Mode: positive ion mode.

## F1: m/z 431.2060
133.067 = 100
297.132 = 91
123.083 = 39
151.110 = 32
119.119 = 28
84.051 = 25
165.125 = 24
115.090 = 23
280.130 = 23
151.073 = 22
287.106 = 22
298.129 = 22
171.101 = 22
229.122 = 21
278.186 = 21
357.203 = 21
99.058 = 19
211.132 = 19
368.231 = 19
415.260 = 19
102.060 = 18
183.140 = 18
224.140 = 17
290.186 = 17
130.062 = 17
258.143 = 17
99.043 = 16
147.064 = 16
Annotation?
The ion is C24H31O7+. A better scan would help confirm this. Much of the strong signal is not assigned to this ion. Retention time: 306 s.

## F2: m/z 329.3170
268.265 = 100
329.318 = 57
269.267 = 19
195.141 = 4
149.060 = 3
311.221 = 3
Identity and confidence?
Ion C19H41N2O2+, likely [M+H]+ of C19H40N2O2; structure open. A better scan would help confirm this. Confidence 0.82. Retention time: 328 s.
Peaks: 329.318 = C19H41N2O2+ (precursor); 268.265 = C17H34NO+ (C2H7NO lost)
Ranked candidates for C19H40N2O2 [M+H]+: N,N-dimethyl-3-(tetradecanoylamino)propan-1-amine oxide, CCCCCCCCCCCCCC(=O)NCCC[N+](C)(C)[O-]: 0.27; not listed: 0.73

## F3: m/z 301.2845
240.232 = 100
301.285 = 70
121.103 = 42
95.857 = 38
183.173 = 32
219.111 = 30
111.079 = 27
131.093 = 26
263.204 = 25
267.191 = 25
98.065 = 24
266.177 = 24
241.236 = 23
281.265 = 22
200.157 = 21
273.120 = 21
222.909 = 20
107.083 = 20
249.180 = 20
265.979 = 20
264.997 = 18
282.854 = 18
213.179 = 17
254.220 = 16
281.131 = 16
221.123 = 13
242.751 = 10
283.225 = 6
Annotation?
Best ion formula, uncertain: C17H37N2O2+. Much of the strong signal is not assigned to this ion. Retention time: 298 s.

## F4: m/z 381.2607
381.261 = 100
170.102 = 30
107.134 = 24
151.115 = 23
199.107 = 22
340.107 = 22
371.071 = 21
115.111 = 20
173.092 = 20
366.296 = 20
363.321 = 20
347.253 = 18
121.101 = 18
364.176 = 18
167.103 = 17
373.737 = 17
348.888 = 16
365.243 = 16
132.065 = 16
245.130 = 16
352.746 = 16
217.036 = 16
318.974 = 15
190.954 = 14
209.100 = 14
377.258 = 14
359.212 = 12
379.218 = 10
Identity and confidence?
Best ion formula, uncertain: C20H38NaO5+. Another ion of the same compound would help confirm this. Much of the strong signal is not assigned to this ion. Retention time: 316 s.

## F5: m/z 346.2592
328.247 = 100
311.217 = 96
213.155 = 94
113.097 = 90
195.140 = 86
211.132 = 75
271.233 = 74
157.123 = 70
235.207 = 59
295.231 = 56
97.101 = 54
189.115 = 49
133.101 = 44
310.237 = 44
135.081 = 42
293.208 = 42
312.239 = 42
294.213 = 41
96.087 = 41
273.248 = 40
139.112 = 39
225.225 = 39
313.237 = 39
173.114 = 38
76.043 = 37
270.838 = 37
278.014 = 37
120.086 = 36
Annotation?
Best ion formula, uncertain: C18H36NO5+. Retention time: 272 s.

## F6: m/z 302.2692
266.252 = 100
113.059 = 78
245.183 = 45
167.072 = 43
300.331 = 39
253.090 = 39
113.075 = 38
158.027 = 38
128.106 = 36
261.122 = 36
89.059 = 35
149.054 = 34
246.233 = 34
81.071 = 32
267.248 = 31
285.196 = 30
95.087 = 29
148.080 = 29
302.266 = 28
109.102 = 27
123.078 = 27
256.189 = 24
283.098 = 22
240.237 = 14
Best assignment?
The ion is C17H36NO3+. A better scan would help confirm this. Much of the strong signal is not assigned to this ion. Retention time: 283 s.

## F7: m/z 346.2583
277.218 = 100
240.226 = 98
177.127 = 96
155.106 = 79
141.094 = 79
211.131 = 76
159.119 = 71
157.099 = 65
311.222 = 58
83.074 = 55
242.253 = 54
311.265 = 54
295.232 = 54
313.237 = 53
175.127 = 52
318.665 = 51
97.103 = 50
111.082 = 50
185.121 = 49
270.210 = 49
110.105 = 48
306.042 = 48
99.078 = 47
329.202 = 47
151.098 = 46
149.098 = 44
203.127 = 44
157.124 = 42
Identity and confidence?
Best ion formula, uncertain: C18H36NO5+. A better scan would help confirm this. Much of the strong signal is not assigned to this ion. Retention time: 277 s.

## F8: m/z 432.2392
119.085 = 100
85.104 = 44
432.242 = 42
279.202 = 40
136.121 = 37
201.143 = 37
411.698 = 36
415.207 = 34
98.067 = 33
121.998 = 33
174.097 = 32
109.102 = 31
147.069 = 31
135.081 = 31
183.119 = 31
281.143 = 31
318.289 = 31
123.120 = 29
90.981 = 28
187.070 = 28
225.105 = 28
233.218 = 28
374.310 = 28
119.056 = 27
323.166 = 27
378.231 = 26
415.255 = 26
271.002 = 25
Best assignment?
The ion is C24H34NO6+. A better scan would help confirm this. Much of the strong signal is not assigned to this ion. Retention time: 326 s.

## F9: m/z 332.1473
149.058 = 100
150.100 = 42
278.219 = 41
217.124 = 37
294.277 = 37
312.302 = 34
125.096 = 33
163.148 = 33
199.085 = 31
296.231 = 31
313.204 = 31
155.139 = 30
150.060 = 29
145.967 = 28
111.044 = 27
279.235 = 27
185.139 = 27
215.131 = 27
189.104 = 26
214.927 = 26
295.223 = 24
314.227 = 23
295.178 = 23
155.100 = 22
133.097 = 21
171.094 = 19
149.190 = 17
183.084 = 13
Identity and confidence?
Best ion formula, uncertain: C18H22NO5+. A better scan would help confirm this. Much of the strong signal is not assigned to this ion. Retention time: 309 s.

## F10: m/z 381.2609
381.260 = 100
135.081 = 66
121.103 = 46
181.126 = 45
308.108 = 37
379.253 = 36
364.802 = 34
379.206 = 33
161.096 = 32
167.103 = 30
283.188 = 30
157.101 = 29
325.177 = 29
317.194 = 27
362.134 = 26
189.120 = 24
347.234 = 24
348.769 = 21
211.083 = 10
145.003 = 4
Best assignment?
Best ion formula, uncertain: C20H38NaO5+. Another ion of the same compound would help confirm this. Retention time: 319 s.

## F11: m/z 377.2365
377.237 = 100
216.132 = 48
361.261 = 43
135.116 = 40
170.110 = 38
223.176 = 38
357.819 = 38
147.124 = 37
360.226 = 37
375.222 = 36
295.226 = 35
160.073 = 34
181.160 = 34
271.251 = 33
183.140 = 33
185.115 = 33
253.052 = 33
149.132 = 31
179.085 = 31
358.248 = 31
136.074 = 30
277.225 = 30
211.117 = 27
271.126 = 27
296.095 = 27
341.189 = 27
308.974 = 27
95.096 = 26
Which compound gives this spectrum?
Low-mass fragments fit 149.132 C11H17+, 147.124 C5H15N4O+. No confident formula. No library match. Retention time: 280 s.

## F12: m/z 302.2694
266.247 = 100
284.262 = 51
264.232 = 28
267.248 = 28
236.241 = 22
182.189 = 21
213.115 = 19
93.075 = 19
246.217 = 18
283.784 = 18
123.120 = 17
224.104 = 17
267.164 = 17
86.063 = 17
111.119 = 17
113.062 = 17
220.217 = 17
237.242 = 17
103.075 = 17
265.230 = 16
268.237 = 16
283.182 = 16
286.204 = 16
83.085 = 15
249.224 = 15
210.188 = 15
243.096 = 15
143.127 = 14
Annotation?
Best ion formula, uncertain: C17H36NO3+. Much of the strong signal is not assigned to this ion. Retention time: 281 s.

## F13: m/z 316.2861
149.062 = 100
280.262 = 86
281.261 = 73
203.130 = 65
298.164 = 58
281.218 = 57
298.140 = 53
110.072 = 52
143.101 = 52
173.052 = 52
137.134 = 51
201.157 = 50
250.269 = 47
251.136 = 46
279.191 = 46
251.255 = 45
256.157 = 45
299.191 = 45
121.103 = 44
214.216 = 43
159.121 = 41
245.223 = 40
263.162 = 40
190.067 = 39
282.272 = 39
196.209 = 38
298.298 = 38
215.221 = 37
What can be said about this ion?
The ion is C18H38NO3+. A better scan would help confirm this. Much of the strong signal is not assigned to this ion. Retention time: 296 s.

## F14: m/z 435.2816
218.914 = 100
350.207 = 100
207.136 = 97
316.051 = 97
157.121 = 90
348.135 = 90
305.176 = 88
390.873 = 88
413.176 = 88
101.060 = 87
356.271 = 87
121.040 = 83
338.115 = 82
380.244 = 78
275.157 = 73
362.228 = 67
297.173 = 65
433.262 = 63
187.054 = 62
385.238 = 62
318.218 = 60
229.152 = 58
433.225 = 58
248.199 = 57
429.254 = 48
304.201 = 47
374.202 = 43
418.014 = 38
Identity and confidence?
Best ion formula, uncertain: C24H39N2O5+. A better scan would help confirm this. Retention time: 313 s.

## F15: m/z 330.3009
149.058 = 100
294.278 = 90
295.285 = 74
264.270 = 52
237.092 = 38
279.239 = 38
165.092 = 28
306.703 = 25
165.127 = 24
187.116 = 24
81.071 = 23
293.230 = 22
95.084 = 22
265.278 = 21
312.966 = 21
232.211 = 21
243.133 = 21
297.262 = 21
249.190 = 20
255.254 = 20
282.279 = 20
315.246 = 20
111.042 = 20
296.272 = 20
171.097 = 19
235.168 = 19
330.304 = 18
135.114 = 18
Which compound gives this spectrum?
Best ion formula, uncertain: C19H40NO3+. Retention time: 316 s.

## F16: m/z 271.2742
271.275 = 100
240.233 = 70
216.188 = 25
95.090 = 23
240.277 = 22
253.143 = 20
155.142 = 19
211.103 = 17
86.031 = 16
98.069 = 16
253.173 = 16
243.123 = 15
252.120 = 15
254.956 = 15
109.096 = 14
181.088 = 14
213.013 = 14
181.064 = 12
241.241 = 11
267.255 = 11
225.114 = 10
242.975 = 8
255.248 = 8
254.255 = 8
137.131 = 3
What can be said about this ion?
Best ion formula, uncertain: C16H35N2O+. A better scan would help confirm this. Much of the strong signal is not assigned to this ion. Retention time: 288 s.

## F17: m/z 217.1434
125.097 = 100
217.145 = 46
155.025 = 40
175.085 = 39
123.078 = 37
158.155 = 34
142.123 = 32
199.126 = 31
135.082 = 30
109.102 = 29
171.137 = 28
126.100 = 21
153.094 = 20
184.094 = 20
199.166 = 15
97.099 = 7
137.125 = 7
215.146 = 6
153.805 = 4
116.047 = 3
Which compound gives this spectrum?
Best ion formula, uncertain: C11H21O4+. Retention time: 268 s.

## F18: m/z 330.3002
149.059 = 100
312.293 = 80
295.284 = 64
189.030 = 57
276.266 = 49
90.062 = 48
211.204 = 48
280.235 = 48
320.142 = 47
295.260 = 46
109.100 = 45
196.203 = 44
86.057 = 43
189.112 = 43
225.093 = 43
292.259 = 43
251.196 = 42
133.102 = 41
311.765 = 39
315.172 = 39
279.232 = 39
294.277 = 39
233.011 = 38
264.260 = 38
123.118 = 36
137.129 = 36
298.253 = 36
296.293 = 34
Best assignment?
Best ion formula, uncertain: C19H40NO3+. Much of the strong signal is not assigned to this ion. Retention time: 314 s.

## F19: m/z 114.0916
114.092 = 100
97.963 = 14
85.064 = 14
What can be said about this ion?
The ion is C6H12NO+. A better scan would help confirm this. Retention time: 313 s.

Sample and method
Organism: Homo sapiens
Mass spectrometer: maXis
Clinical group: healthy
Time: week 9
Method: C18 positive ESI, maXis Q-TOF
Material: skin swab, Face
Treatment: personal products resumed
Study: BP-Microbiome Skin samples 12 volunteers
